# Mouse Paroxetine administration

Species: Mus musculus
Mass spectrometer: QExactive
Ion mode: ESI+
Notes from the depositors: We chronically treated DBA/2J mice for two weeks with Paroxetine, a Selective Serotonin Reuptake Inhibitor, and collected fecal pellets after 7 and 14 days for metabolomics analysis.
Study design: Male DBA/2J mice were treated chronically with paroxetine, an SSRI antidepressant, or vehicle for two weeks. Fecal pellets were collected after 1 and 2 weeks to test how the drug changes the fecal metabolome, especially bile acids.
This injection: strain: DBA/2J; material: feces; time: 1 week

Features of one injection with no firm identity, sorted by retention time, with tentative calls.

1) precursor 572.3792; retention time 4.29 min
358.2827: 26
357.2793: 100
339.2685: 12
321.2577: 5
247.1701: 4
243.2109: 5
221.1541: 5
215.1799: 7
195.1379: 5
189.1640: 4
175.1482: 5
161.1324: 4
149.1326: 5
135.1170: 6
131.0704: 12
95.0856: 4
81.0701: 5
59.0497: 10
Composition C30H54NO9+; not identified further. Much of the strong signal is not assigned to this ion.

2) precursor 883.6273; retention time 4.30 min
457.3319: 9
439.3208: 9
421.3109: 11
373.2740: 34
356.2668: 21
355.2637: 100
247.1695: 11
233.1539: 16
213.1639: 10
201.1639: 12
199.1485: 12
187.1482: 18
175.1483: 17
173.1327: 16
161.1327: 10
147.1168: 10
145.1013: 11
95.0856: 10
Fragments with one fitting formula: 173.1327 C13H17+, 161.1327 C12H17+, 147.1168 C11H15+, 145.1013 C11H13+, 95.0856 C7H11+.

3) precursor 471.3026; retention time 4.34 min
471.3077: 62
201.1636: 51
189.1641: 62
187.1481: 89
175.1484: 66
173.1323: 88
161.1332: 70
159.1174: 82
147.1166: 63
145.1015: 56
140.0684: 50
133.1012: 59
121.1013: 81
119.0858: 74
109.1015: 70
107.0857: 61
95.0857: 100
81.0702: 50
Candidate ion formulas, none certain: C29H44O3P+ (96% of fragment height). Fragments with one fitting formula: 173.1323 C13H17+, 161.1332 C12H17+, 159.1174 C12H15+, 147.1166 C11H15+, 145.1015 C11H13+, 133.1012 C10H13+, 121.1013 C9H13+, 119.0858 C9H11+, 109.1015 C8H13+, 107.0857 C8H11+, 95.0857 C7H11+, 81.0702 C6H9+.

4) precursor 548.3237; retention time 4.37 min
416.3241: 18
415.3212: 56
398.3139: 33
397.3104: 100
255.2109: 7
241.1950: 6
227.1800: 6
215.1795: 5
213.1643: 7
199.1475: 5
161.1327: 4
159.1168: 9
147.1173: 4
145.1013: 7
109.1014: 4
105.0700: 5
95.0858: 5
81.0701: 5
C27H50NO8S+; most likely C27H46O8S as [M+NH4]+. No structure assigned.

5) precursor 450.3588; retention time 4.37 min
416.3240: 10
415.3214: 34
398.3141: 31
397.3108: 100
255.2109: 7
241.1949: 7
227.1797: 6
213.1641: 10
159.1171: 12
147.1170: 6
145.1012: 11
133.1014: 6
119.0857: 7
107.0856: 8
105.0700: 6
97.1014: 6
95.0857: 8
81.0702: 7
C27H48NO4+; most likely C27H44O4 as [M+NH4]+. No structure assigned. Likely class: Steroids and steroid derivatives. Confidence 0.90.
Structure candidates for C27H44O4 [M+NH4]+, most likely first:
  0.17 3beta,7alpha-Dihydroxy-5-cholestenoate, CC(CCCC(C)C1CCC2C3C(O)C=C4CC(O)CCC4(C)C3CCC12C)C(=O)O
  0.03 CC(CCCC(C)C1CCC2C3=CCC4CC(O)CCC4(C)C3CC(O)C21C)C(=O)O (in silico)
  0.80 not listed
Annotated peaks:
  81.0702 = C6H9+
  95.0857 = C7H11+
  97.1014 = C7H13+
  105.0700 = C8H9+
  107.0856 = C8H11+
  119.0857 = C9H11+
  133.1014 = C10H13+
  145.1012 = C11H13+
  147.1170 = C11H15+
  159.1171 = C12H15+
  213.1641 = C16H21+
  227.1797 = C17H23+
  241.1949 = C18H25+
  397.3108 = C27H41O2+
  415.3214 = C27H43O3+

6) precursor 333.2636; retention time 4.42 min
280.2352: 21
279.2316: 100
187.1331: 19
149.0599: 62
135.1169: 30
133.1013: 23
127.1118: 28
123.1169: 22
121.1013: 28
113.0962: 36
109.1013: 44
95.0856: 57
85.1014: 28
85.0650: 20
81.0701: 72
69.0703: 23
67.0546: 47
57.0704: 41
Tentatively 9,10,11-trihydroxyoctadecanoic acid, CCCCCCCC(O)C(O)C(O)CCCCCCCC(=O)O or a related isomer (C18H36O5, [M+H]+). Confidence 0.67.
Structure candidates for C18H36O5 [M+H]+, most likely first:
  0.08 9,10,11-trihydroxyoctadecanoic acid, CCCCCCCC(O)C(O)C(O)CCCCCCCC(=O)O
  0.05 Isophloionolic acid, O=C(O)CCCCCCCC(O)C(O)CCCCCCCCO
  0.03 9,10,12-trihydroxyoctadecanoic acid, CCCCCCC(O)CC(O)C(O)CCCCCCCC(=O)O
  0.84 not listed
Annotated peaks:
  57.0704 = C4H9+
  67.0546 = C5H7+
  69.0703 = C5H9+
  81.0701 = C6H9+
  85.0650 = C5H9O+
  85.1014 = C6H13+
  95.0856 = C7H11+
  109.1013 = C8H13+
  113.0962 = C7H13O+
  121.1013 = C9H13+
  123.1169 = C9H15+
  127.1118 = C8H15O+
  133.1013 = C10H13+
  135.1169 = C10H15+
  187.1331 = C10H19O3+
  279.2316 = C18H31O2+

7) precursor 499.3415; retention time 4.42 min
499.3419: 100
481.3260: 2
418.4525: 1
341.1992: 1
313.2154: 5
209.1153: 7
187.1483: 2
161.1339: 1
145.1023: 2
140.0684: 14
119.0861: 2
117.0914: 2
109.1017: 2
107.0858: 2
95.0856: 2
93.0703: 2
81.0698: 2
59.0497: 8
Best ion formula, uncertain: C31H47O5+. Confidence 0.84.
Structure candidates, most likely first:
  0.10 Fusidic acid, CC(=O)OC1CC2(C)C(CC(O)C3C4(C)CCC(O)C(C)C4CCC32C)C1=C(CCC=C(C)C)C(=O)O as [M+H-H2O]+
  0.03 C=C1CCC2(C(=O)O)CCC3(C)C(=CCC4C5(C)CCC6OC(C)(C)OCC6(O)C5CCC43C)C2C1 as [M+H]+
  0.87 not listed
Annotated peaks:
  59.0497 = C3H7O+
  81.0698 = C6H9+
  93.0703 = C7H9+
  95.0856 = C7H11+
  107.0858 = C8H11+
  109.1017 = C8H13+
  117.0914 = C6H13O2+
  119.0861 = C9H11+
  145.1023 = C11H13+
  187.1483 = C14H19+
  313.2154 = C21H29O2+
  499.3419 = precursor

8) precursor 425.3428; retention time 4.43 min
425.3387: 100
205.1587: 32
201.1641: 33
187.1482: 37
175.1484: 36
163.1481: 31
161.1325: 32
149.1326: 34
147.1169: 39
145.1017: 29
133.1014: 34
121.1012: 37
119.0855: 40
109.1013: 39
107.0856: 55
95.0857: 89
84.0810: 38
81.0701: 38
Fragments with one fitting formula: 163.1481 C12H19+, 161.1325 C12H17+, 149.1326 C11H17+, 147.1169 C11H15+, 145.1017 C11H13+, 133.1014 C10H13+, 121.1012 C9H13+, 119.0855 C9H11+, 109.1013 C8H13+, 107.0856 C8H11+, 95.0857 C7H11+, 84.0810 C5H10N+, 81.0701 C6H9+. Often a marker: 84.0810 (lysine or pipecolate immonium); isomers are possible.

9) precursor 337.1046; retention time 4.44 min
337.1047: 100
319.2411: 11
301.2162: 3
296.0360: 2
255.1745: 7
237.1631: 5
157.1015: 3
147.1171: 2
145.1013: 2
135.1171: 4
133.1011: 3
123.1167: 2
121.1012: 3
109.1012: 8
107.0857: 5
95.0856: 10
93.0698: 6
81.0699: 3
Best ion formula, uncertain: C18H18NaO5+. Confidence 0.66.
Annotated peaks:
  81.0699 = C6H9+
  93.0698 = C7H9+
  95.0856 = C7H11+
  107.0857 = C8H11+
  109.1012 = C8H13+
  121.1012 = C9H13+
  133.1011 = C10H13+
  135.1171 = C10H15+
  145.1013 = C11H13+
  147.1171 = C11H15+
  157.1015 = C12H13+
  337.1047 = precursor

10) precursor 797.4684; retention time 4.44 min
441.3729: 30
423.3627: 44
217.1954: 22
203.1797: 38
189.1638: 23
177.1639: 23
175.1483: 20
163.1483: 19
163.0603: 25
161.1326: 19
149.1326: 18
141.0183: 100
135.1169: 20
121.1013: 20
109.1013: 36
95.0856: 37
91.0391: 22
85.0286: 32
Tentatively Soyasaponin III, CC1(C)CC(O)C2(C)CCC3(C)C(=CCC4C5(C)CCC(OC6OC(C(=O)O)C(O)C(O)C6OC6OC(CO)C(O)C(O)C6O)C(C)(CO)C5CCC43C)C2C1 or a related isomer (C42H68O14, [M+H]+). Confidence 0.52.
Structure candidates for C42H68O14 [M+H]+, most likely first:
  0.29 Soyasaponin III, CC1(C)CC(O)C2(C)CCC3(C)C(=CCC4C5(C)CCC(OC6OC(C(=O)O)C(O)C(O)C6OC6OC(CO)C(O)C(O)C6O)C(C)(CO)C5CCC43C)C2C1
  0.71 not listed
Annotated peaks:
  85.0286 = C4H5O2+
  91.0391 = C3H7O3+
  95.0856 = C7H11+
  109.1013 = C8H13+
  121.1013 = C9H13+
  135.1169 = C10H15+
  141.0183 = C6H5O4+
  149.1326 = C11H17+
  161.1326 = C12H17+
  163.0603 = C6H11O5+
  163.1483 = C12H19+
  175.1483 = C13H19+
  177.1639 = C13H21+
  189.1638 = C14H21+
  203.1797 = C15H23+
  217.1954 = C16H25+
  423.3627 = C30H47O+
  441.3729 = C30H49O2+

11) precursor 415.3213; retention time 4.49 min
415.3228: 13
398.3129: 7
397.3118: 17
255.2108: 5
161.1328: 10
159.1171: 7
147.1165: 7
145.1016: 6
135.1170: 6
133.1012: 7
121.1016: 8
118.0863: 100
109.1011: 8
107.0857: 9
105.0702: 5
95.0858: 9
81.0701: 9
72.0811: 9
Composition C27H43O3+; not identified further. Much of the strong signal is not assigned to this ion.

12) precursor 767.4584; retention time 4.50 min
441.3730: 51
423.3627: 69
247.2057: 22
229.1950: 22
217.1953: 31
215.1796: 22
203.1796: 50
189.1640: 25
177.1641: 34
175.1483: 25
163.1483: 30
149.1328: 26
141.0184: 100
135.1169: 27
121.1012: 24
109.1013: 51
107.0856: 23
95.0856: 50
[M+H]+ of C41H66O13; probably Soyasaponin IV, CC1(C)CC(O)C2(C)CCC3(C)C(=CCC4C5(C)CCC(OC6OC(C(=O)O)C(O)C(O)C6OC6OCC(O)C(O)C6O)C(C)(CO)C5CCC43C)C2C1 or a near isomer. Likely class: Prenol lipids. Confidence 0.88.
Structure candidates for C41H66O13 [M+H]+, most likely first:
  0.17 Soyasaponin IV, CC1(C)CC(O)C2(C)CCC3(C)C(=CCC4C5(C)CCC(OC6OC(C(=O)O)C(O)C(O)C6OC6OCC(O)C(O)C6O)C(C)(CO)C5CCC43C)C2C1
  0.83 not listed
Annotated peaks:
  95.0856 = C7H11+
  107.0856 = C8H11+
  109.1013 = C8H13+
  121.1012 = C9H13+
  135.1169 = C10H15+
  141.0184 = C6H5O4+
  149.1328 = C11H17+
  163.1483 = C12H19+
  175.1483 = C13H19+
  177.1641 = C13H21+
  189.1640 = C14H21+
  203.1796 = C15H23+
  215.1796 = C16H23+
  217.1953 = C16H25+
  229.1950 = C17H25+
  247.2057 = C17H27O+
  423.3627 = C30H47O+
  441.3730 = C30H49O2+

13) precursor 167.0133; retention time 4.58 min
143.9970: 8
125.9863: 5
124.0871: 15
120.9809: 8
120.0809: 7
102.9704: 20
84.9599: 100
Reads as inorganic or metal-containing ion. Confidence 0.80.

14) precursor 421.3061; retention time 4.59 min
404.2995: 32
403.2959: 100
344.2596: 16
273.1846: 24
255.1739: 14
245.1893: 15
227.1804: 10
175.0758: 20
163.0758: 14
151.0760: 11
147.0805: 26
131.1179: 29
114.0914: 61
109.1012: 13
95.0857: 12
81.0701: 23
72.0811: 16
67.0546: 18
C24H41N2O4+; most likely C24H40N2O4 as [M+H]+. No structure assigned. Confidence 0.83.
Annotated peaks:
  67.0546 = C5H7+
  72.0811 = C4H10N+
  81.0701 = C6H9+
  95.0857 = C7H11+
  109.1012 = C8H13+
  114.0914 = C6H12NO+
  131.1179 = C6H15N2O+
  147.0805 = C10H11O+
  151.0760 = C9H11O2+
  163.0758 = C10H11O2+
  175.0758 = C11H11O2+
  227.1804 = C17H23+
  245.1893 = C17H25O+
  273.1846 = C18H25O2+
  344.2596 = C22H34NO2+
  403.2959 = C24H39N2O3+

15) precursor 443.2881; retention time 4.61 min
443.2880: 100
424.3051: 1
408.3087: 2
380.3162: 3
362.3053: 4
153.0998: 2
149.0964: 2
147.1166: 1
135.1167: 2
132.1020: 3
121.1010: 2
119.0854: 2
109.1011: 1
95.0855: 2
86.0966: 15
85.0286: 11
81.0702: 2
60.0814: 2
C24H40N2NaO4+; most likely C24H40N2O4 as [M+Na]+. No structure assigned. Another ion of the same compound would help confirm this. Confidence 0.77.
Annotated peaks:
  60.0814 = C3H10N+
  81.0702 = C6H9+
  85.0286 = C4H5O2+
  86.0966 = C5H12N+
  95.0855 = C7H11+
  109.1011 = C8H13+
  119.0854 = C9H11+
  121.1010 = C9H13+
  132.1020 = C6H14NO2+
  135.1167 = C10H15+
  147.1166 = C11H15+
  149.0964 = C10H13O+
  153.0998 = C6H14N2NaO+
  362.3053 = C23H40NO2+
  443.2880 = precursor
